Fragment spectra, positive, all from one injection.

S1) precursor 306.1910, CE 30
61.8219  556
97.0641  657 = C6H9O+
113.0594  999 = C6H9O2+
140.2798  668
The ion is C14H28NO6+. A better scan would help confirm this. Estimated probability 0.92. Eluted at 3.1 min.

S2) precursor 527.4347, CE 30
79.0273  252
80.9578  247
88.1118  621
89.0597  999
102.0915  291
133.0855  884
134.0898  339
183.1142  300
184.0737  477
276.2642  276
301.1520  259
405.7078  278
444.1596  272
By mass alone: 133.0855 C6H13O3+, 102.0915 C5H12NO+, 89.0597 C4H9O2+, 88.1118 C5H14N+. Eluted at 3.1 min.

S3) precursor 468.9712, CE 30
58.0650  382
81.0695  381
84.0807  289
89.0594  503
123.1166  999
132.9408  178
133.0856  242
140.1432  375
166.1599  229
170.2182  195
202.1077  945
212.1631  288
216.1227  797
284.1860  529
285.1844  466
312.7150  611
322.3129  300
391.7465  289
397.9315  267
By mass alone: 140.1432 C9H18N+, 133.0856 C6H13O3+, 123.1166 C9H15+, 89.0594 C4H9O2+, 84.0807 C5H10N+, 81.0695 C6H9+, 58.0650 C3H8N+. The spectrum may be mixed. Eluted at 3.1 min.

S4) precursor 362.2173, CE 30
57.2792  354
97.0648  593 = C6H9O+
99.0438  999 = C5H7O2+
133.8174  301
137.5628  384
329.9746  303
The ion is C17H32NO7+. Estimated probability 0.93. Eluted at 3.1 min.
Ranked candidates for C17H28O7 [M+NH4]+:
- [6-oxo-6-(2-prop-2-enoyloxyethoxy)hexyl] 6-hydroxyhexanoate, C=CC(=O)OCCOC(=O)CCCCCOC(=O)CCCCCO: 44%
- something else: 56%

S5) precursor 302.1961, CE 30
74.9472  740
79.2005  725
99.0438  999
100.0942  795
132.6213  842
Tentative composition C15H28NO5+. Some main peaks are unassigned, so the spectrum may be mixed. Eluted at 3.1 min.

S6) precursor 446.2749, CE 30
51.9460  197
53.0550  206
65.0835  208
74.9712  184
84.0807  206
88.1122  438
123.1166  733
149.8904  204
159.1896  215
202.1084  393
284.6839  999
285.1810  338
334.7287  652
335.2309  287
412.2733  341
By mass alone: 123.1166 C9H15+, 88.1122 C5H14N+, 84.0807 C5H10N+. The spectrum may be mixed. Eluted at 3.1 min.

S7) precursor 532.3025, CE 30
111.9126  72
121.1008  83 = C9H13+
123.0808  79 = C8H11O+
184.0734  87 = C5H15NO4P+
273.1501  59
274.9898  70
391.2840  999 = C24H39O4+
465.0796  74
Tentative composition C26H47NO8P+. Estimated probability 0.57. Eluted at 3.1 min.

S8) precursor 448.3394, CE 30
88.1119  999 = C5H14N+
99.0738  268
101.0599  339 = C5H9O2+
389.2686  360
A weak lead: CAR 18:1, C25H47NO4, [M+Na]+. This ion alone may not settle the call. Estimated probability 0.66. The spectrum may be mixed. Eluted at 3.1 min.

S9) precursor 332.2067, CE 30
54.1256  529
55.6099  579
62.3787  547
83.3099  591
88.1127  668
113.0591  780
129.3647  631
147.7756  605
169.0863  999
Tentative composition C16H30NO6+. This ion alone may not settle the call. Some main peaks are unassigned, so the spectrum may be mixed. Eluted at 3.1 min.

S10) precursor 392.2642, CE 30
81.0696  624 = C6H9+
88.1120  849 = C5H14N+
97.0647  564 = C6H9O+
101.0598  999 = C5H9O2+
113.0592  870 = C6H9O2+
149.0232  994 = C8H5O3+
150.0269  583
325.7410  537
330.1263  539
Tentative composition C19H38NO7+. Estimated probability 0.51. The spectrum may be mixed. Eluted at 3.1 min.

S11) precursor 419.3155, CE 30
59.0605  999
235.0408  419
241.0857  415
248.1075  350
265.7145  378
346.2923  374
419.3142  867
Tentative composition C26H43O4+. A better scan would help confirm this. Some main peaks are unassigned, so the spectrum may be mixed. The spectrum may be mixed. Eluted at 3.1 min.

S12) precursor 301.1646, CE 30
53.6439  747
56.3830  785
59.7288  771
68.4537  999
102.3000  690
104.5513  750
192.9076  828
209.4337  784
Tentative composition C15H25O6+. This ion alone may not settle the call. Some main peaks are unassigned, so the spectrum may be mixed. Eluted at 3.1 min.

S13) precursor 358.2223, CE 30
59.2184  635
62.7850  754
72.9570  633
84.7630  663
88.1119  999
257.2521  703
Tentative composition C18H32NO6+. This ion alone may not settle the call. Some main peaks are unassigned, so the spectrum may be mixed. The spectrum may be mixed. Eluted at 3.1 min.

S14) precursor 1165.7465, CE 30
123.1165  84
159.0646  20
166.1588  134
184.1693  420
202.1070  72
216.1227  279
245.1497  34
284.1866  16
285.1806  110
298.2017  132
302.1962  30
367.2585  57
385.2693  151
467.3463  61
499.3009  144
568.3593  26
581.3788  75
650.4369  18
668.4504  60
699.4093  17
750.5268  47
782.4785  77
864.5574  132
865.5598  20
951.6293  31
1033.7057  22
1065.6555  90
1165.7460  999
By mass alone: 166.1588 C11H20N+, 123.1165 C9H15+. Eluted at 3.1 min.

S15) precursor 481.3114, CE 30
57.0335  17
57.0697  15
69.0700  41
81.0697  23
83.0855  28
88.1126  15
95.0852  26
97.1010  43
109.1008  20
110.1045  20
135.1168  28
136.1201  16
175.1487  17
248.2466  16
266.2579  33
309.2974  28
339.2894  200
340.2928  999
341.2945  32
The ion is C23H47NO7P+. What was isolated is the M+1 isotope of that ion. Eluted at 3.1 min.

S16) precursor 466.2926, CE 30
54.3398  67
62.0600  101 = C2H8NO+
72.4525  63
85.1773  65
97.0651  89 = C6H9O+
139.3599  57
325.2734  999 = C20H37O3+
A weak lead: LPE 17:1, C22H44NO7P, [M+H]+. Estimated probability 0.50. Eluted at 3.1 min.

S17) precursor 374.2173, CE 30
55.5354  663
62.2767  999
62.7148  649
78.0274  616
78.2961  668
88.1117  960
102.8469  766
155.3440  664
Tentative composition C18H32NO7+. A better scan would help confirm this. Some main peaks are unassigned, so the spectrum may be mixed. The spectrum may be mixed. Eluted at 3.1 min.

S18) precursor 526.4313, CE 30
57.0700  130 = C4H9+
71.0855  261 = C5H11+
85.1009  214 = C6H13+
89.0594  999
97.1020  94
102.0554  84
102.0912  167
123.1166  265 = C9H15+
133.0859  924
167.2029  74
177.1126  282
184.1695  118 = C11H22NO+
202.1074  168 = C9H16NO4+
226.9285  74
327.2001  228 = C14H31O8+
371.6842  90
375.7617  142
Tentatively CCCCCCCCCCCCCOCCOCCOCCOCCOCCOCCOCCO or a related isomer (C27H56O8, [M+NH4]+). Likely class: Organooxygen compounds. Estimated probability 0.67. Eluted at 3.1 min.
Ranked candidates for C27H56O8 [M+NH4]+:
- CCCCCCCCCCCCCOCCOCCOCCOCCOCCOCCOCCO: 67%
- CC(C)CCCCCCCCCCOCCOCCOCCOCCOCCOCCOCCO: 4%
- something else: 29%

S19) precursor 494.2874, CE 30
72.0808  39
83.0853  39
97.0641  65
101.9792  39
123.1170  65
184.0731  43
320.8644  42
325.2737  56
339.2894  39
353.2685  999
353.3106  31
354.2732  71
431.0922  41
Losses from the precursor: C2H8NO4P to 353.2685. Formula candidates: C23H45NO8P+ 0.84; C28H41NNaO5+ 0.08. If right, neutral C23H44NO8P, [M+H]+. Under C23H45NO8P+: peaks explained: 353.2685 C21H37O4+, 325.2737 C20H37O3+, 184.0731 C5H15NO4P+, 123.1170 C9H15+, 97.0641 C6H9O+. Eluted at 3.1 min.

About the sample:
Source: Caenorhabditis elegans
MS platform: Thermo Orbitrap ID-X Tribrid
Study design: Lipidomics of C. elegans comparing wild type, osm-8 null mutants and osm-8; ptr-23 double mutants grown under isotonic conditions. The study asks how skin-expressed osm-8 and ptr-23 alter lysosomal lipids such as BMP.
Method: positive mode lipidomics, C18
Genotype: wild type
Time: day 1 adult
Medium: NGM plates with OP50, 51 mM NaCl
Material: whole worms (day 1 adults)
Project: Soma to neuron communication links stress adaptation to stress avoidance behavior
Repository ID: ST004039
